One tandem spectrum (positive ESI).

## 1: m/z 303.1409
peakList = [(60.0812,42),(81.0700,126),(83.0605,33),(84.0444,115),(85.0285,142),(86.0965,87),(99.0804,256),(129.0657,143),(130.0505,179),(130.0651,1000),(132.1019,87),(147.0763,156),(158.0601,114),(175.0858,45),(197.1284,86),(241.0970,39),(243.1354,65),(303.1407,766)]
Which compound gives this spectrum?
Tentative composition C12H24NaO7+. This ion alone may not settle the call. Some main peaks are unassigned, so the spectrum may be mixed. RT = 133 s

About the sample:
Species: Homo sapiens
Mass spectrometer: Q Exactive
Preparation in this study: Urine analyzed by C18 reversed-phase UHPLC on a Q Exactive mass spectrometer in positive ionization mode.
Method: C18 RP-UHPLC positive mode, Q Exactive
Clinical group: type 1 diabetes
Material: urine
Study: SEED Grants - - Urine
